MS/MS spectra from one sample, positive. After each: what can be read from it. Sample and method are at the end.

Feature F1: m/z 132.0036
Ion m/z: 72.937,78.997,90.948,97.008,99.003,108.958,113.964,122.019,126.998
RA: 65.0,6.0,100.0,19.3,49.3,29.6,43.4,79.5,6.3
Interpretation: Reads as inorganic or metal-containing ion. (p = 0.80). Observed at 56 s.

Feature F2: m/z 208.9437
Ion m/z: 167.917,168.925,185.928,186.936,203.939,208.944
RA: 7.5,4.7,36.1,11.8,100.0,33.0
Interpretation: Reads as inorganic or metal-containing ion. (p = 0.80). Observed at 31 s.

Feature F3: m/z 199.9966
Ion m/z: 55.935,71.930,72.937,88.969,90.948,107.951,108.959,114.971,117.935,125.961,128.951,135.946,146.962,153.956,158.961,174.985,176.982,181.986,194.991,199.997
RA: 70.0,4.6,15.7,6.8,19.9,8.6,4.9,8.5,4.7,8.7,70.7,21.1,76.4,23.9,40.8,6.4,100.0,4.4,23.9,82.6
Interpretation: Reads as inorganic or metal-containing ion. (p = 0.80). Observed at 35 s.

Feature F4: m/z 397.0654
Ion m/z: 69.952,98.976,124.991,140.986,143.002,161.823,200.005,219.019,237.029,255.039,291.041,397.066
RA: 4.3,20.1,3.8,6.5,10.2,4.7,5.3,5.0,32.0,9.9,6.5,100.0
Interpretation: Reads as calcium adduct ion (CaC12H21O12+). (p = 0.57). Observed at 77 s.

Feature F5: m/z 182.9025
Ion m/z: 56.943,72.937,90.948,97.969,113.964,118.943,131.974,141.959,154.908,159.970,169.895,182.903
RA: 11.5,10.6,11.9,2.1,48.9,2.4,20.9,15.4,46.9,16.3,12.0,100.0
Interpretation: Reads as inorganic or metal-containing ion. (p = 0.80). Observed at 62 s.

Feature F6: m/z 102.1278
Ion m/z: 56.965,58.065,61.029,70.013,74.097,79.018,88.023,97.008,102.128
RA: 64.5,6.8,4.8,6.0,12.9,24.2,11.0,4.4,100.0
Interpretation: Tentative composition C6H16N+. This scan alone may not settle the call. Observed at 35 s.

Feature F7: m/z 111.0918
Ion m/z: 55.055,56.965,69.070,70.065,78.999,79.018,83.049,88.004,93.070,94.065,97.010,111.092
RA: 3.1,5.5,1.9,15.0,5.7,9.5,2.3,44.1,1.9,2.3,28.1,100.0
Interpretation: Tentative composition C6H11N2+. Observed at 33 s.

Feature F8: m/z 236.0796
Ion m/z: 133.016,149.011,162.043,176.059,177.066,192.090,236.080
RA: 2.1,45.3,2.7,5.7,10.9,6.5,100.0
label: C5H6KN2+ (C4H9NO2 lost),C5H6KN2O+ (C4H9NO lost),C6H9KN3+ (C3H6O2 lost),C7H11KN3+ (C2H4O2 lost),-,C8H15KN3+ (CO2 lost),C9H15KN3O2+ (precursor)
Interpretation: [M+K]+ of C9H15N3O2; best candidate, uncertain: Hercynine, C[N+](C)(C)C(Cc1cnc[nH]1)C(=O)[O-]. Another ion of the same compound would help confirm this. (p = 0.63). Observed at 72 s.

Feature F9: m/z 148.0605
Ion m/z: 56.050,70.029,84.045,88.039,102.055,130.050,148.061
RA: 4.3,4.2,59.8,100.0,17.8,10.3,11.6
label: C3H6N+ (C2H4O4 lost),C3H4NO+ (C2H6O3 lost),C4H6NO+ (CH2O2 + H2O lost),C3H6NO2+ (C2H4O2 lost),C4H8NO2+ (CH2O2 lost),C5H8NO3+ (H2O lost),C5H10NO4+ (precursor)
Interpretation: [M+H]+ of C5H9NO4; best candidate, uncertain: glutamic acid, NC(CCC(=O)O)C(=O)O. (p = 0.51). Observed at 81 s.
Possible structures for C5H9NO4 [M+H]+ (probability): glutamic acid, NC(CCC(=O)O)C(=O)O 51% | CC(N)(CC(=O)O)C(=O)O 8% | 3-Aminopentanedioic acid, NC(CC(=O)O)CC(=O)O 7% | N-methyl-d-aspartic acid, CNC(CC(=O)O)C(=O)O 3% | something else 31%

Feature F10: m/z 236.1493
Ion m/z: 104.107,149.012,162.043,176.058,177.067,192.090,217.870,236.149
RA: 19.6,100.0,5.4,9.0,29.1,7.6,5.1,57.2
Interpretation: Tentative composition C10H22NO5+. This scan alone may not settle the call. Observed at 75 s.

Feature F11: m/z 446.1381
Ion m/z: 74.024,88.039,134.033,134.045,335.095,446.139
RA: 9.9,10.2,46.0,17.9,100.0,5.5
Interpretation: Tentative formulas, best first: C21H24N3O6S+ (score 0.86, explains 90%). Top candidate: [M+H]+ of C21H23N3O6S. Under C21H24N3O6S+: peaks explained: 335.095 C17H19O5S+, 134.045 C4H8NO4+, 88.039 C3H6NO2+, 74.024 C2H4NO2+. Observed at 80 s.

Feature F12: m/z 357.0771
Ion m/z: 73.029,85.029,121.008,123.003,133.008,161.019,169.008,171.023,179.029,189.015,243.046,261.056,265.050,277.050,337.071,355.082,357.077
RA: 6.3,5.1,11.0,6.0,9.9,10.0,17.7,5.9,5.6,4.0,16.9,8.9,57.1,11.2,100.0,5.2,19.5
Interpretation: Neutral losses: HF to 337.071. By mass alone: 85.029 C4H5O2+, 73.029 C3H5O2+. Observed at 78 s.

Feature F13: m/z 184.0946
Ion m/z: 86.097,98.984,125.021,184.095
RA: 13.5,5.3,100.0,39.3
label: C5H12N+ (C2H3NaO3 lost),-,C4H6NaO3+ (C3H9N lost),C7H15NNaO3+ (precursor)
Interpretation: [M+Na]+ of C7H15NO3; best candidate, uncertain: Carnitine, C[N+](C)(C)CC(O)CC(=O)O. This scan alone may not settle the call. (p = 0.67). Observed at 80 s.
Possible structures for C7H16NO3 [M+Na]+ (probability): Carnitine, C[N+](C)(C)CC(O)CC(=O)O 67% | something else 33%

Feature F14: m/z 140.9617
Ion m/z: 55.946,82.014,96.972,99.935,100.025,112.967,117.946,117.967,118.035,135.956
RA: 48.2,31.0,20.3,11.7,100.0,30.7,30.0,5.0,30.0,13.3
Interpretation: Reads as inorganic or metal-containing ion. This scan alone may not settle the call. (p = 0.78). Observed at 64 s.

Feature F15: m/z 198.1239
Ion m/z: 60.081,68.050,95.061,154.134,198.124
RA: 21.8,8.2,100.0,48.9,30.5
label: C3H10N+ protonated trimethylamine,C4H6N+ (C5H10N2O2 lost),C5H7N2+ (C4H9NO2 lost),C8H16N3+ (CO2 lost),C9H16N3O2+ (precursor)
Interpretation: Likely Hercynine, C[N+](C)(C)C(Cc1cnc[nH]1)C(=O)[O-] (C9H15N3O2, [M+H]+). (p = 0.71). Observed at 74 s.
Possible structures for C9H15N3O2 [M+H]+ (probability): Hercynine, C[N+](C)(C)C(Cc1cnc[nH]1)C(=O)[O-] 71% | something else 29%

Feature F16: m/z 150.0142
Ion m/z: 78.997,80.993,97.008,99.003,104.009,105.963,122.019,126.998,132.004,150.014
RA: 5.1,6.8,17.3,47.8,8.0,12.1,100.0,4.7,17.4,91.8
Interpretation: Neutral losses: H2O to 132.004, CO to 122.019. Observed at 63 s.

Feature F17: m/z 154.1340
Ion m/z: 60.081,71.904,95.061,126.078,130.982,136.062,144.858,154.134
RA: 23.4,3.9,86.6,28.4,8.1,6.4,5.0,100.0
label: C3H10N+ (C5H6N2 lost),-,C5H7N2+ (C3H9N lost),-,-,-,-,C8H16N3+ (precursor)
Interpretation: Likely formula C8H15N3 ([M+H]+, ion C8H16N3+). This scan alone may not settle the call. (p = 0.71). Observed at 75 s.
Possible structures (probability): N-[2-(1H-imidazol-5-yl)ethyl]propan-2-amine, CC(C)NCCc1cnc[nH]1 as [M+H]+ 12% | 2-(1H-imidazol-5-yl)ethyl-trimethylazanium, C[N+](C)(C)CCc1cnc[nH]1 as [M]+ 5% | something else 83%

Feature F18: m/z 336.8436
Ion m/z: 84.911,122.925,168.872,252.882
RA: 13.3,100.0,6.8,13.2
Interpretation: Reads as inorganic or metal-containing ion. (p = 0.80). Observed at 72 s.

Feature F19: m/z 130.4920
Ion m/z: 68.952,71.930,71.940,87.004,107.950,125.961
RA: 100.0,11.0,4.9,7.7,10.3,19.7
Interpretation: Reads as inorganic or metal-containing ion. (p = 0.80). Observed at 65 s.

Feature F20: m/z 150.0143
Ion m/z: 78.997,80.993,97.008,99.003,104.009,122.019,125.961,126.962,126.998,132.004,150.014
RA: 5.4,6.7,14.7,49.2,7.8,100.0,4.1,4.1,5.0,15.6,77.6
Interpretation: Neutral losses: H2O to 132.004, CO to 122.019. Observed at 38 s.

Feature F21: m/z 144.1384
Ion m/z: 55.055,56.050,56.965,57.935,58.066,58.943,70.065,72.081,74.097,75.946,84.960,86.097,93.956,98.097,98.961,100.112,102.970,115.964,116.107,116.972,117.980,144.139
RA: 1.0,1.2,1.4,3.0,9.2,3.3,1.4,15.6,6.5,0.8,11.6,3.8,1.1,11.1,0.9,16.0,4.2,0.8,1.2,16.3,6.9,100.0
label: C4H7+ (C4H11NO lost),C3H6N+ (C5H12O lost),-,-,C3H8N+ (C5H10O lost),-,C4H8N+ (C4H10O lost),C4H10N+ (C4H8O lost),C4H12N+ (C4H6O lost),-,-,C5H12N+ (C3H6O lost),-,C6H12N+ (C2H6O lost),-,C6H14N+ (C2H4O lost),-,-,C6H14NO+ (C2H4 lost),-,-,C8H18NO+ (precursor)
Interpretation: Ion formula C8H18NO+; adduct and structure open. (p = 0.91). Observed at 24 s.

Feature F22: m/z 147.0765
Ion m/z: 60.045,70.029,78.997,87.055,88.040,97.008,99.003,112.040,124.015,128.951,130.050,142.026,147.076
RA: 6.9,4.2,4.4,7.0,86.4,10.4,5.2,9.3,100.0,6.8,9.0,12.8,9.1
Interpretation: Likely formula C5H10N2O3 ([M+H]+, ion C5H11N2O3+). Some main peaks are unassigned, so the spectrum may be mixed. Observed at 76 s.

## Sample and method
Species: Camellia sinensis
Instrument: Thermo Q-Exactive Focus
Treatment: Liubao tea
Time: 3 years storage
Factory: Guangxi Wuzhou Maosheng Tea Industry Co. Ltd
Material: dark tea leaves
Study: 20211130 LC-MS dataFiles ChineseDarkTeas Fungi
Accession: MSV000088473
